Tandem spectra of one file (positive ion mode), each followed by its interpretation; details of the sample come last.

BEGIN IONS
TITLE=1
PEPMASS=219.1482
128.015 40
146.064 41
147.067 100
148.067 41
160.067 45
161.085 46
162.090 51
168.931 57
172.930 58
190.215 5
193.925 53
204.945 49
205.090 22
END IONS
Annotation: [M+H]+ of C13H18N2O; a weak lead is Eseroline, CN1CCC2(C)c3cc(O)ccc3N(C)C12 or something close to it. Much of the strong signal is not assigned to this ion. Retention time: 1.8 min.

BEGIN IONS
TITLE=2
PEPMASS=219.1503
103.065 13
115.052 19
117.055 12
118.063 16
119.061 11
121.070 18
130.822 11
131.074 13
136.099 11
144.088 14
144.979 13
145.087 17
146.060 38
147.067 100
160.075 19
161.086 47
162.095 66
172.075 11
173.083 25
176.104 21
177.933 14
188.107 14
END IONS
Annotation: Tentatively Eseroline, CN1CCC2(C)c3cc(O)ccc3N(C)C12 (C13H18N2O, [M+H]+). Likely class: Indoles and derivatives. Estimated probability 0.62. Retention time: 2.6 min.
Candidates for C13H18N2O [M+H]+, with the chance of each: Eseroline, CN1CCC2(C)c3cc(O)ccc3N(C)C12 (0.62); 3,4,8b-trimethyl-2,3a-dihydro-1H-pyrrolo[2,3-b]indol-6-ol, CN1CCC2(C)c3ccc(O)cc3N(C)C12 (0.05); COC12CCN(C)C1N(C)c1ccccc12 (0.03); other (0.30)

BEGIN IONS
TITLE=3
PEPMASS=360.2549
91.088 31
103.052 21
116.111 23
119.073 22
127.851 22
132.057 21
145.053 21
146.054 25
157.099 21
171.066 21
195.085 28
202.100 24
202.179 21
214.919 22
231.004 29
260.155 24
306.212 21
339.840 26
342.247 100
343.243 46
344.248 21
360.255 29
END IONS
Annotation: Composition C22H34NO3+; not identified further. This scan alone may not settle the call. Much of the strong signal is not assigned to this ion. Retention time: 2.9 min.

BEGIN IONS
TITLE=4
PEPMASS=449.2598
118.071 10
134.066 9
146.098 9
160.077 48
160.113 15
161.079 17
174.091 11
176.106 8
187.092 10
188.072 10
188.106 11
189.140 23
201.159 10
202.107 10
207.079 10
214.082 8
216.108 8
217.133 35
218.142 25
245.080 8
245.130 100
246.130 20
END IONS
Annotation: Tentative composition C22H34N5O5+. The selected precursor is its M+1 isotope peak. Estimated probability 0.65. Retention time: 3.0 min.

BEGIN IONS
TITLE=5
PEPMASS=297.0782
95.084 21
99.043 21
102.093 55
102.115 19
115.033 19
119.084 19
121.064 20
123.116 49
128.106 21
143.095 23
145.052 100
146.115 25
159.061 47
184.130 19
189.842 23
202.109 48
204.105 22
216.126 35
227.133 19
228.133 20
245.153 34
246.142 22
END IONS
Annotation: Composition C14H15N2NaO2P+; not identified further. This ion alone may not settle the call. Retention time: 3.1 min.

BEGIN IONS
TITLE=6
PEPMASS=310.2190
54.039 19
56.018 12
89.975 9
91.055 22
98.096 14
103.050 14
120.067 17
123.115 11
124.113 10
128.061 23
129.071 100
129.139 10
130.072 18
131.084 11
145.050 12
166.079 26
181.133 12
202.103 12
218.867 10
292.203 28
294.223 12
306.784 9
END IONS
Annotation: Tentatively Diphenidol, OC(CCCN1CCCCC1)(c1ccccc1)c1ccccc1 (C21H27NO, [M+H]+). Likely class: Benzene and substituted derivatives. Estimated probability 0.62. Retention time: 3.3 min.
Candidates for C21H27NO [M+H]+, with the chance of each: Diphenidol, OC(CCCN1CCCCC1)(c1ccccc1)c1ccccc1 (0.62); other (0.38)

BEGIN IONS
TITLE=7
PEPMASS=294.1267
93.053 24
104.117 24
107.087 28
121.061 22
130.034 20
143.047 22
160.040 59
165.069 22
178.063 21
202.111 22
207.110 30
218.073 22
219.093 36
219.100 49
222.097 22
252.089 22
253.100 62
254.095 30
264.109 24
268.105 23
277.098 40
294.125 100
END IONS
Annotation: Tentative composition C17H16N3O2+. Estimated probability 0.90. Retention time: 3.4 min.

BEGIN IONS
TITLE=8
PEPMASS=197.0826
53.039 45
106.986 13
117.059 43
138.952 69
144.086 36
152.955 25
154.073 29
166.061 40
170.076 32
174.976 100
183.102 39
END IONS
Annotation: Tentative composition C10H14ClN2+. This scan alone may not settle the call. Much of the strong signal is not assigned to this ion. Retention time: 3.7 min.

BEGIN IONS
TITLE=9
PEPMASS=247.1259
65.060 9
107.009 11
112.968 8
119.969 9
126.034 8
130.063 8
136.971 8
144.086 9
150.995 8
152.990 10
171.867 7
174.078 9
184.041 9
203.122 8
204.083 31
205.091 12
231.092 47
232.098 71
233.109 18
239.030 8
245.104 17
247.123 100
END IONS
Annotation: Composition C17H15N2+; not identified further. This scan alone may not settle the call. Retention time: 3.8 min.

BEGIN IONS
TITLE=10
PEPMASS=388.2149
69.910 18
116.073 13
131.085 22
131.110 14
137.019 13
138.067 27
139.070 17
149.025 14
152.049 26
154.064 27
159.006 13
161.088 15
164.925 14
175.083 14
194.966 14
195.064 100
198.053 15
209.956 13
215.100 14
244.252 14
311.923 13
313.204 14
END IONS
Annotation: Tentatively Trimebutine, CCC(COC(=O)c1cc(OC)c(OC)c(OC)c1)(c1ccccc1)N(C)C (C22H29NO5, [M+H]+). Estimated probability 0.62. Retention time: 4.1 min.
Candidates for C22H29NO5 [M+H]+, with the chance of each: Trimebutine, CCC(COC(=O)c1cc(OC)c(OC)c(OC)c1)(c1ccccc1)N(C)C (0.62); N-(4-hexoxyphenyl)-3,4,5-trimethoxybenzamide, CCCCCCOc1ccc(NC(=O)c2cc(OC)c(OC)c(OC)c2)cc1 (0.11); N-(3-hexoxyphenyl)-3,4,5-trimethoxybenzamide, CCCCCCOc1cccc(NC(=O)c2cc(OC)c(OC)c(OC)c2)c1 (0.04); other (0.23)

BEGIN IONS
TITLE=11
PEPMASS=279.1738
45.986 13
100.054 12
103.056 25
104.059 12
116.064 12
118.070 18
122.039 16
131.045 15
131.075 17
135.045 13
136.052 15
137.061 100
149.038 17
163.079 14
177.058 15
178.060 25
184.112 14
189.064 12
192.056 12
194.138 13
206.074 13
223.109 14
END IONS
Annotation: Tentative composition C15H23N2O3+. This scan alone may not settle the call. Much of the strong signal is not assigned to this ion. Retention time: 4.2 min.

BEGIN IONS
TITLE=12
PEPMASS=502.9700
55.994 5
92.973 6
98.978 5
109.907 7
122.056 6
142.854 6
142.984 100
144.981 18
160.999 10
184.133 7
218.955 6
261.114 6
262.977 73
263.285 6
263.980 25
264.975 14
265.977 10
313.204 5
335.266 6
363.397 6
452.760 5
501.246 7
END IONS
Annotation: Reads as inorganic or metal-containing ion. Estimated probability 0.80. Retention time: 4.3 min.

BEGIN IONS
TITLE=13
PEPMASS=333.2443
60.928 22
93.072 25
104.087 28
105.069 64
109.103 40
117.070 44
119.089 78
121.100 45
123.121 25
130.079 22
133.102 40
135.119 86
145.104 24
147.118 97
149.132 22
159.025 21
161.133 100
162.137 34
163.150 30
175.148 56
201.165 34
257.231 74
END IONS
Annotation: Composition C21H33O3+; not identified further. Much of the strong signal is not assigned to this ion. Retention time: 5.1 min.

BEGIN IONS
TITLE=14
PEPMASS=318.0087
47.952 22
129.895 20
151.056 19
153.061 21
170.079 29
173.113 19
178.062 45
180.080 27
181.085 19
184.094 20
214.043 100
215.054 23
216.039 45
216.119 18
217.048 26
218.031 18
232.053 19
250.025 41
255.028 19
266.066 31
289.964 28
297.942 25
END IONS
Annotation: Composition C14H11Cl2NNaO2+; not identified further. This ion alone may not settle the call. Much of the strong signal is not assigned to this ion. Retention time: 5.3 min.

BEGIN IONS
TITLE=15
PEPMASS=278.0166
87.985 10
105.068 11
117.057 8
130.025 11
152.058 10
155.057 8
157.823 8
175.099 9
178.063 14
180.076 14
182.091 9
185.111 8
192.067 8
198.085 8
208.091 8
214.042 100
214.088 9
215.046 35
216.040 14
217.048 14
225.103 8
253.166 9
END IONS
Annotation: Tentative composition C14H10Cl2NO+. This ion alone may not settle the call. Estimated probability 0.81. Retention time: 5.3 min.

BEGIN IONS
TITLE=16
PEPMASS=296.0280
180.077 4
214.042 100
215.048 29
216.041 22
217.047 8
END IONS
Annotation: [M+H]+ of C14H11Cl2NO2, probably Diclofenac, O=C(O)Cc1ccccc1Nc1c(Cl)cccc1Cl. Likely class: Benzene and substituted derivatives. Estimated probability 0.89. Retention time: 5.3 min.
Candidates for C14H11Cl2NO2 [M+H]+, with the chance of each: Diclofenac, O=C(O)Cc1ccccc1Nc1c(Cl)cccc1Cl (0.89); 2-[3-amino-2-(2,6-dichlorophenyl)phenyl]acetic acid, Nc1cccc(CC(=O)O)c1-c1c(Cl)cccc1Cl (0.05); other (0.06)

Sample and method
Mass spectrometer: maXis
Study design: A library of known pharmacologically active compounds was pooled by plate row and analysed by LC-MS/MS to build reference spectra for a spectral library. Each run holds a pool of compounds from one library stock plate, with no biological comparison.
Preparation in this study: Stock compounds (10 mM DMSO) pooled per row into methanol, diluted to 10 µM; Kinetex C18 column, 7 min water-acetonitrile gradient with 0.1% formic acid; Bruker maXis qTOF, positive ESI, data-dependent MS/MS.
This injection: run type: standard; extract: methanol; dose: 10 µM
Project: NIH Pharmacologically Active Library
